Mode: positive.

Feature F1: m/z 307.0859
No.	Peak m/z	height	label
1	307.0856	0.86	C13H15N4O3S+ (precursor)
2	241.1082	0.67	C13H13N4O+
3	204.0446	0.72	C6H10N3O3S+
4	186.0336	0.23	C6H8N3O2S+
5	184.0062	0.56	C7H6NO3S+
6	148.0514	0.49	C7H6N3O+
7	136.0394	0.36	C7H6NO2+
8	124.0867	1.00	C6H10N3+
9	123.0788	0.77	C6H9N3+•
10	120.0448	0.57	C7H6NO+
Annotation: [M+H]+ of C13H14N4O3S, probably Cc1cc(C)nc(NS(=O)(=O)c2ccc(NC=O)cc2)n1. Class: Benzene and substituted derivatives. RT 2.6 min.
Possible structures for C13H14N4O3S [M+H]+ (probability): Cc1cc(C)nc(NS(=O)(=O)c2ccc(NC=O)cc2)n1, p=72%; none of these, p=28%

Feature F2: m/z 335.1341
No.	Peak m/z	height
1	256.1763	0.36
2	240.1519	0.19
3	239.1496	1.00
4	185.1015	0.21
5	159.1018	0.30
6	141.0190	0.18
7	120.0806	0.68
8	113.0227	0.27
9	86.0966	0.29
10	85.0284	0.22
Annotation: Mass differences fit C6H8O6 to 159.1018. By mass alone: 159.1018 C8H15O3+, 141.0190 C6H5O4+, 120.0806 C8H10N+, 86.0966 C5H12N+, 85.0284 C4H5O2+. Formula: undetermined. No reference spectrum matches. RT 2.6 min.

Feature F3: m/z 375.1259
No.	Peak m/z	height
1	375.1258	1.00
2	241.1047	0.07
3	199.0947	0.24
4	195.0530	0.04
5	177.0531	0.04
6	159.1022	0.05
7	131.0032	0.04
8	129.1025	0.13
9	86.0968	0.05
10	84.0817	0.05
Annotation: Mass differences fit C6H8O6 to 199.0947. By mass alone: 159.1022 C8H15O3+, 129.1025 C6H13N2O+, 86.0968 C5H12N+. Formula: undetermined. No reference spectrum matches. RT 2.6 min.

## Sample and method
Source: Malus domestica
Mass spectrometer: maXis
Preparation in this study: Methanol-water or ethanol-water extraction with internal standards (sulfa drugs); C18 reversed-phase UHPLC, Bruker maXis Impact QTOF, positive electrospray, LC-MS/MS.
Study design: Metabolic profiling of apple cider and apple skin from four apple varieties (Fuji, Ribston Pippin, Newtown Pippin, Granny ). Samples were extracted with alcohol-water mixtures and analysed by LC-MS/MS. Solvent blanks and standard mixes serve as controls.
Sample metadata: strain: Ribston Pippin; material: apple cider
Repository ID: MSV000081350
